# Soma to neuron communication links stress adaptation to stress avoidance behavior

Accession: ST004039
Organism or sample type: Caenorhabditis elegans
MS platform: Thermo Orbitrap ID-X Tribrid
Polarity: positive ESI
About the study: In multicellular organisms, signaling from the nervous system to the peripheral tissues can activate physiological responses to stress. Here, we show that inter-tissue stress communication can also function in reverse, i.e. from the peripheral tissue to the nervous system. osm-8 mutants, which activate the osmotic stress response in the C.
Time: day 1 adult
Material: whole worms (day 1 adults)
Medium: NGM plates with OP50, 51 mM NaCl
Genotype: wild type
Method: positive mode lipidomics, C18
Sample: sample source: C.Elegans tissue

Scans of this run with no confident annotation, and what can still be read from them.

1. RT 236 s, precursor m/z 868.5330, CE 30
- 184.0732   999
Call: Ion formula probably C44H80NNaO12P+. Another ion of the same compound would help confirm this. (p = 0.72)

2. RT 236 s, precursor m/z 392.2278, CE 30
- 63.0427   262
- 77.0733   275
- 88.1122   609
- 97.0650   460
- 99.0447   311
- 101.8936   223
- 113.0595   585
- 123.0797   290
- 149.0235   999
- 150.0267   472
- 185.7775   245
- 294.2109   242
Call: Ion formula probably C18H34NO8+. (p = 0.69) The spectrum may be mixed.
Assigned peaks: m/z 97.0650 C6H9O+; m/z 99.0447 C5H7O2+; m/z 113.0595 C6H9O2+; m/z 123.0797 C8H11O+; m/z 149.0235 C8H5O3+

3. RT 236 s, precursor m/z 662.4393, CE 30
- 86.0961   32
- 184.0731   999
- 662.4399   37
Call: Likely the lipid PS O-28:2 (C34H64NO9P, [M+H]+). (p = 0.74).
Assigned peaks: m/z 184.0731 C5H15NO4P+; m/z 662.4399 precursor

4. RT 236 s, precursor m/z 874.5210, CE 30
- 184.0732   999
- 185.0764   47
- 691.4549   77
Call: Ion formula probably C46H78NNaO11P+. Another ion of the same compound would help confirm this. (p = 0.65)

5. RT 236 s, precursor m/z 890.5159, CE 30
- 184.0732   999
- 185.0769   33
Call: Ion formula probably C46H78NNaO12P+. Another ion of the same compound would help confirm this. (p = 0.54) The spectrum may be mixed.

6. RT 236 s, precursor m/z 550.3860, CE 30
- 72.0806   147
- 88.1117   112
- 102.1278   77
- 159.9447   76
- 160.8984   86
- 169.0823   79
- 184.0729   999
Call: Ion formula probably C28H57NO7P+. (p = 0.77) The spectrum may be mixed.
Assigned peaks: m/z 72.0806 C4H10N+; m/z 88.1117 C5H14N+; m/z 102.1278 C6H16N+; m/z 184.0729 C5H15NO4P+

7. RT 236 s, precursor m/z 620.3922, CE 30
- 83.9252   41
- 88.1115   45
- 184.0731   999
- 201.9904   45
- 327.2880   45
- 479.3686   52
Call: Ion formula probably C31H59NO9P+. (p = 0.65).
Assigned peaks: m/z 88.1115 C5H14N+; m/z 184.0731 C5H15NO4P+; m/z 201.9904 C6H5NO5P+; m/z 327.2880 C20H39O3+

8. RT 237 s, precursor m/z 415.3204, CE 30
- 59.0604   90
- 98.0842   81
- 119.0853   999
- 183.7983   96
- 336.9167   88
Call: Ion formula probably C27H43O3+. (p = 0.52) The spectrum may be mixed.
Assigned peaks: m/z 119.0853 C9H11+

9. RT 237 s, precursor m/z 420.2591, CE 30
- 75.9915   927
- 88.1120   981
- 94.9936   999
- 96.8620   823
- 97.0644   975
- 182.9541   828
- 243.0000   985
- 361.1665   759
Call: Ion formula probably C20H38NO8+. This scan alone may not settle the call. Some main peaks are unassigned, so the spectrum may be mixed.

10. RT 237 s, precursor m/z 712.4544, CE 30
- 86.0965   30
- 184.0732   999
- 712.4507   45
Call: Ion formula probably C38H67NO9P+. (p = 0.58).
Assigned peaks: m/z 184.0732 C5H15NO4P+; m/z 712.4507 precursor

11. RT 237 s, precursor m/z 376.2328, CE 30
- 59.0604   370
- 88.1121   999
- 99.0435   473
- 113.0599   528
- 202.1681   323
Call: Ion formula probably C18H34NO7+. This scan alone may not settle the call. (p = 0.86).
Assigned peaks: m/z 88.1121 C5H14N+; m/z 99.0435 C5H7O2+; m/z 113.0599 C6H9O2+

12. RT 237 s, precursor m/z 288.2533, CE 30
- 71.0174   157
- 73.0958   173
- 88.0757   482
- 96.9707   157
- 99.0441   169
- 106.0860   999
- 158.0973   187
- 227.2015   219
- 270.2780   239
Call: Tentatively Lauryl diethanolamide, CCCCCCCCCCCC(=O)N(CCO)CCO or a related isomer (C16H33NO3, [M+H]+). This scan alone may not settle the call. (p = 0.59) The spectrum may be mixed.
Ranked candidates for C16H33NO3 [M+H]+: Lauryl diethanolamide, CCCCCCCCCCCC(=O)N(CCO)CCO: 0.29; other: 0.71
Assigned peaks: m/z 88.0757 C4H10NO+; m/z 99.0441 C5H7O2+ (loss of C11H27NO); m/z 106.0860 C4H12NO2+ (loss of C12H22O)

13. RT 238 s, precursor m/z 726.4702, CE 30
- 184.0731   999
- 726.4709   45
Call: Ion formula probably C39H69NO9P+. Another ion of the same compound would help confirm this. (p = 0.53).
Assigned peaks: m/z 184.0731 C5H15NO4P+; m/z 726.4709 precursor

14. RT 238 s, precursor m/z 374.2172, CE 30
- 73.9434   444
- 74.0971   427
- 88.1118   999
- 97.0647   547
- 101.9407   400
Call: Ion formula probably C18H32NO7+. Another ion of the same compound would help confirm this. (p = 0.71) The spectrum may be mixed.
Assigned peaks: m/z 74.0971 C4H12N+; m/z 88.1118 C5H14N+; m/z 97.0647 C6H9O+

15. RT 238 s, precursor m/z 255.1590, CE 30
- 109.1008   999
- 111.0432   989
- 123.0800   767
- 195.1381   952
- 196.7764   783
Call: Ion formula probably C14H23O4+. (p = 0.90) The spectrum may be mixed.
Assigned peaks: m/z 109.1008 C8H13+ (loss of C6H10O4); m/z 111.0432 C6H7O2+ (loss of C8H16O2); m/z 123.0800 C8H11O+ (loss of C6H12O3); m/z 195.1381 C12H19O2+ (loss of C2H4O2)
